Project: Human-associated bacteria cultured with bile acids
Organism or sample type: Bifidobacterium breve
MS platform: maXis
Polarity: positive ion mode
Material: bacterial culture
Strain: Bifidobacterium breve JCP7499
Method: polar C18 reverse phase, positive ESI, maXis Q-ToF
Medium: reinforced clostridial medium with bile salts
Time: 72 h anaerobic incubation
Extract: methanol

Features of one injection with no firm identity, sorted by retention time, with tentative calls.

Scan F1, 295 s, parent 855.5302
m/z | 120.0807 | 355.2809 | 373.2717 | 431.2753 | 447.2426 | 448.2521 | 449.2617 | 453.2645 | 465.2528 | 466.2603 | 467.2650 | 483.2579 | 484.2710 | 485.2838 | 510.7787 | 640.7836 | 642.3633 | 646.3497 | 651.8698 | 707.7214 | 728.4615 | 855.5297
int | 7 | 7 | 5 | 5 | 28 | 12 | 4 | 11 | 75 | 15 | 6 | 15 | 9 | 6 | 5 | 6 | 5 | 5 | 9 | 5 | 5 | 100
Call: By mass alone: 120.0807 C8H10N+. No formula scored well. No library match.

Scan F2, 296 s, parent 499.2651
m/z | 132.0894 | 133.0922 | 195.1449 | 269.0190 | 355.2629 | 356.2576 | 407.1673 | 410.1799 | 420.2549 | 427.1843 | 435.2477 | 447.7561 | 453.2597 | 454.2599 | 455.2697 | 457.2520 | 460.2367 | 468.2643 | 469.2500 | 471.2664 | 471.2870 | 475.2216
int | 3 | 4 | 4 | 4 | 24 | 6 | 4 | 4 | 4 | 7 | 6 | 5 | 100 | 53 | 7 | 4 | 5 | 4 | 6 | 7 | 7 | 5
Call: Tentative composition C27H40NaO7+. This scan alone may not settle the call. Estimated probability 0.78.
Fragment ions: 453.2597: C26H38NaO5+ (loss of CH2O2); 355.2629: C24H35O2+

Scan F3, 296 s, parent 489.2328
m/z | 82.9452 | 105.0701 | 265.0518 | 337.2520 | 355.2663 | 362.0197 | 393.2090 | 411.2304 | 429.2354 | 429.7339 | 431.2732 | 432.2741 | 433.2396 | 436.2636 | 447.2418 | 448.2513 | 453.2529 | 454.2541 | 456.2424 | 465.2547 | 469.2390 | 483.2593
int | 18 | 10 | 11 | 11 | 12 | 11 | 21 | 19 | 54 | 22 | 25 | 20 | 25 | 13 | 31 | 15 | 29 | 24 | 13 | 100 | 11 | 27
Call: By mass alone: 105.0701 C8H9+. No formula scored well. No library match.

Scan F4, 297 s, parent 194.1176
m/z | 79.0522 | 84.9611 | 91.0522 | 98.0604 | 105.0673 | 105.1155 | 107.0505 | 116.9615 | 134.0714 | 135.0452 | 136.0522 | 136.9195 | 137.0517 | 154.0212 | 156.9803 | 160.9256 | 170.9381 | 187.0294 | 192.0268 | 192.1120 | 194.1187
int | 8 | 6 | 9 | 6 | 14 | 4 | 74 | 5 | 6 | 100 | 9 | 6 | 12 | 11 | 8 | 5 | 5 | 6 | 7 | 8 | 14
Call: Composition C11H16NO2+; not identified further. This scan alone may not settle the call.

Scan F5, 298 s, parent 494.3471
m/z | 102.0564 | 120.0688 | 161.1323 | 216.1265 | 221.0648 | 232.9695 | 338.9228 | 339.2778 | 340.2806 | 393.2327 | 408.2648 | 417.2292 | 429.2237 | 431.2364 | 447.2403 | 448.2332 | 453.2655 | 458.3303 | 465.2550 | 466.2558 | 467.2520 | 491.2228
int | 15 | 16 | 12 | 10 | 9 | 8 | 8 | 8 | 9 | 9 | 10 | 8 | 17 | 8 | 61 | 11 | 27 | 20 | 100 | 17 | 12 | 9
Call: Composition C28H48NO6+; not identified further. This scan alone may not settle the call. Much of the strong signal is not assigned to this ion.

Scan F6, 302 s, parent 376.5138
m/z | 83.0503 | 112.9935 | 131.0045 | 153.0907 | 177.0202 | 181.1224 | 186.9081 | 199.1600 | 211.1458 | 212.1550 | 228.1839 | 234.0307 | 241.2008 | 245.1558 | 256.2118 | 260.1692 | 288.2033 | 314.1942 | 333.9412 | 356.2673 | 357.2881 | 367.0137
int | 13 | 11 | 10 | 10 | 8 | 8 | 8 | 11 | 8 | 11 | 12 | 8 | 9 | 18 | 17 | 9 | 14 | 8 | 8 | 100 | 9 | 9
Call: No formula scored well. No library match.

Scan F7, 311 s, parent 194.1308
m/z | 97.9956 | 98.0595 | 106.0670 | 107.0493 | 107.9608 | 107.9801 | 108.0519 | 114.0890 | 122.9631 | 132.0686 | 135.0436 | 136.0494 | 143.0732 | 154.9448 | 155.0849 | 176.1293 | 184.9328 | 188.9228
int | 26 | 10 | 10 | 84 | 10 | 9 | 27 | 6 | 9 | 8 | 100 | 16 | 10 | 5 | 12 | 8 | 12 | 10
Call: By mass alone: 107.0493 C7H7O+. Formula candidates: C8H21NO2P+, score 0.09. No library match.

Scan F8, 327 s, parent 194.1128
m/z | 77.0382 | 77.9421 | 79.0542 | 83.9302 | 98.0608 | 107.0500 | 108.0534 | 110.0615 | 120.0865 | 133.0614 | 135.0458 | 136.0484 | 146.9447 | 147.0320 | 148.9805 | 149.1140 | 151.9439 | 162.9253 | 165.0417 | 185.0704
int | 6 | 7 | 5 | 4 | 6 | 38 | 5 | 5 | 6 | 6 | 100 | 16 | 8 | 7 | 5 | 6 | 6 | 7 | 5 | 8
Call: No formula scored well. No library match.

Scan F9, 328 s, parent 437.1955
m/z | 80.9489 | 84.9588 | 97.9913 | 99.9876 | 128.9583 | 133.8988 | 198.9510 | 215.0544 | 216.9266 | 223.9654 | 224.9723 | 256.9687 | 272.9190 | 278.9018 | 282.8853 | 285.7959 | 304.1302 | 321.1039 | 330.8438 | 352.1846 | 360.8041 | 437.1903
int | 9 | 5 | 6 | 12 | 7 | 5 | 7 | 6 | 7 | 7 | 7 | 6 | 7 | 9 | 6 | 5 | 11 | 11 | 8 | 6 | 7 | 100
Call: Tentative composition C24H30NaO6+. This scan alone may not settle the call.

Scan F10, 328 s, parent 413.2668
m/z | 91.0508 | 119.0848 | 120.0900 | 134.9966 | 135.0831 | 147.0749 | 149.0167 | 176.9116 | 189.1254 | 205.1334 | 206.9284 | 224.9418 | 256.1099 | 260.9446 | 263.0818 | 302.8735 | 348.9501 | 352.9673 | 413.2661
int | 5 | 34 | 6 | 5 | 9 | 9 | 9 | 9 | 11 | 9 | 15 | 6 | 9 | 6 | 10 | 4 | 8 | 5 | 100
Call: Tentative composition C24H38NaO4+. This scan alone may not settle the call.

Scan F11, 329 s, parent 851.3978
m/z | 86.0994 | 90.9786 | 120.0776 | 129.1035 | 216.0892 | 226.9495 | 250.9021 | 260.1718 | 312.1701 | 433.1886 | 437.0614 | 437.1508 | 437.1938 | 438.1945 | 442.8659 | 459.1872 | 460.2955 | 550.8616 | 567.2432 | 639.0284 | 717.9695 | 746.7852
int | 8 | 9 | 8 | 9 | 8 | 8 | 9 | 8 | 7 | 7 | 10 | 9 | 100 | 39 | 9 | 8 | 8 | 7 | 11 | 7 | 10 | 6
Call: Tentative composition C48H60NaO12+. This scan alone may not settle the call. Estimated probability 0.71.
Fragment ions: 459.1872: C21H31O11+; 437.1508: C30H22NaO2+; 90.9786: C3NaO2+

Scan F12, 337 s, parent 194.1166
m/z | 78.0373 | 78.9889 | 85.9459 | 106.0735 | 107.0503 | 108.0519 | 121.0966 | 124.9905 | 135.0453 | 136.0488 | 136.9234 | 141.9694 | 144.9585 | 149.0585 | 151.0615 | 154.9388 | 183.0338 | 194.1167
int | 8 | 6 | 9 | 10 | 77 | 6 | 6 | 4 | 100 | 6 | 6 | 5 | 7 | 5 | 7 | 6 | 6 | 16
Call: Composition C11H16NO2+; not identified further. This scan alone may not settle the call.

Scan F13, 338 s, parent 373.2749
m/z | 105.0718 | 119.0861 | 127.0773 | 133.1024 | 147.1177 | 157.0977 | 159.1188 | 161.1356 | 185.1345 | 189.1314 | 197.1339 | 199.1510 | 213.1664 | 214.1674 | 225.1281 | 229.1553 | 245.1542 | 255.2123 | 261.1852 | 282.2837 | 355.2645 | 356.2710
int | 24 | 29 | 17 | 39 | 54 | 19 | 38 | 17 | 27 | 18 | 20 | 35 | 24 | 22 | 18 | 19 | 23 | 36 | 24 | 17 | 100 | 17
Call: Composition C24H37O3+; not identified further. Much of the strong signal is not assigned to this ion.

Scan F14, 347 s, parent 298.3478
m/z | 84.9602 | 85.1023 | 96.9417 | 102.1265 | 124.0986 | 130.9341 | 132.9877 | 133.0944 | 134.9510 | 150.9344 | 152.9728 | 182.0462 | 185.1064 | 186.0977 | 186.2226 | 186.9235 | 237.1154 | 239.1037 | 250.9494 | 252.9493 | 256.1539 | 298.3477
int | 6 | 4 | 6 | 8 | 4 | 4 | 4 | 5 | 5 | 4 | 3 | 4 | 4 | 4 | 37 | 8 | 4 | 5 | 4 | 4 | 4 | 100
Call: Tentative composition C20H44N+.

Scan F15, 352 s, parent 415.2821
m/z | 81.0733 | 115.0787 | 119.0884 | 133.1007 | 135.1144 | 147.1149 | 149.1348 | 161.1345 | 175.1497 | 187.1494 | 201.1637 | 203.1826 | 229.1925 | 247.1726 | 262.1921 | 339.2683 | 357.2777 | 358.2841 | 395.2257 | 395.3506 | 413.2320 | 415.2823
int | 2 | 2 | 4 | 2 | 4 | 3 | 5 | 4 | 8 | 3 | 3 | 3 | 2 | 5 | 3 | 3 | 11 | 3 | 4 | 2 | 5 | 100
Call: [M+Na]+ of C24H40O4; probably Hyodeoxycholic acid, CC(CCC(=O)O)C1CCC2C3CC(O)C4CC(O)CCC4(C)C3CCC12C or a near isomer.

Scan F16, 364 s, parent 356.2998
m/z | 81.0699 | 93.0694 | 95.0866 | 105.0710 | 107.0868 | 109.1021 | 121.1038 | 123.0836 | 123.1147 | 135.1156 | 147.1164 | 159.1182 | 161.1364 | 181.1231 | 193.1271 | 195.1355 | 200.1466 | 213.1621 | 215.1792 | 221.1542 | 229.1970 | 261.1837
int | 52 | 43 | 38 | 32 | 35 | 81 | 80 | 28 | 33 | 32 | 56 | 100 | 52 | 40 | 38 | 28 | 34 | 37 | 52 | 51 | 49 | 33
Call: By mass alone: 147.1164 C11H15+, 109.1021 C8H13+, 93.0694 C7H9+, 81.0699 C6H9+. No formula scored well. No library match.

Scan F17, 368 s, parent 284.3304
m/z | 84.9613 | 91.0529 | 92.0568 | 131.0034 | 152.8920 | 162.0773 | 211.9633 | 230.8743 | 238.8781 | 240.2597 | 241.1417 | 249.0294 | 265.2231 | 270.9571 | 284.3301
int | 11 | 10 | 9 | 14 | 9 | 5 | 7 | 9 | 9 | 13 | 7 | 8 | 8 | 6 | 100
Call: Tentative composition C19H42N+. This scan alone may not settle the call.

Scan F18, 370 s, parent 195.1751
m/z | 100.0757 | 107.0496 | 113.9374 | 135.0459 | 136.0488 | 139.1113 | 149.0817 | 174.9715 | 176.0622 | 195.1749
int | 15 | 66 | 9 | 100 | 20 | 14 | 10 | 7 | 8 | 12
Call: C13H23O+; most likely C13H22O as [M+H]+. No structure assigned. Much of the strong signal is not assigned to this ion.

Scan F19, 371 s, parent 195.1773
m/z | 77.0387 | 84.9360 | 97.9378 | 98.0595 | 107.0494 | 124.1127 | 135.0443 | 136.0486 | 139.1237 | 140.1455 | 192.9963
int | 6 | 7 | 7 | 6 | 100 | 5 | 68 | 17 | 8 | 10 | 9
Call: No formula scored well. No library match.

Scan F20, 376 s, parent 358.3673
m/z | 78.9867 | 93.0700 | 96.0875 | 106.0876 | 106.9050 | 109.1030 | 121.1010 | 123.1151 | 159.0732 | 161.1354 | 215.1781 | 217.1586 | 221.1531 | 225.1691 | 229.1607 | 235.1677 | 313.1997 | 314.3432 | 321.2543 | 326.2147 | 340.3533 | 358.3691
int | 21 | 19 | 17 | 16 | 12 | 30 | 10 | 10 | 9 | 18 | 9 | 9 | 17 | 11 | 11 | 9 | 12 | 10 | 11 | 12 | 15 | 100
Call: Tentative composition C22H48NO2+. Much of the strong signal is not assigned to this ion.

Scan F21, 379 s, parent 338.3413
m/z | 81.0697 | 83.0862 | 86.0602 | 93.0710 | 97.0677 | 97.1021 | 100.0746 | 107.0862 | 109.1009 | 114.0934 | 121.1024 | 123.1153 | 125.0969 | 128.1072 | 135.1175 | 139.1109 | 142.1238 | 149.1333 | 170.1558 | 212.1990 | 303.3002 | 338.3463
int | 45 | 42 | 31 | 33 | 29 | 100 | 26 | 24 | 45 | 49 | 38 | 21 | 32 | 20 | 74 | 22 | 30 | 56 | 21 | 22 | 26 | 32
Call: C22H44NO+; most likely C22H43NO as [M+H]+. No structure assigned. Estimated probability 0.95.
Fragment ions: 149.1333: C11H17+; 139.1109: C9H15O+; 135.1175: C10H15+; 128.1072: C7H14NO+; 125.0969: C8H13O+; 109.1009: C8H13+; 107.0862: C8H11+; 97.1021: C7H13+; 86.0602: C4H8NO+; 83.0862: C6H11+; 81.0697: C6H9+

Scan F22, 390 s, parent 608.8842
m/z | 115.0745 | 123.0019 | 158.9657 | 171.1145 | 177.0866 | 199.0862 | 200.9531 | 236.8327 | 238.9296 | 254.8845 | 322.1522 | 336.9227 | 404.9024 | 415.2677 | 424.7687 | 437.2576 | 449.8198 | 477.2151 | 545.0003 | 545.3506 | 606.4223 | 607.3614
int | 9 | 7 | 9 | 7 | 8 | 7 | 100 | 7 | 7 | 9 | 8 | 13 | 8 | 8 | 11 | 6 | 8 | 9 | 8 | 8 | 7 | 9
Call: Likely inorganic or metal-containing ion. This scan alone may not settle the call. Estimated probability 0.78.
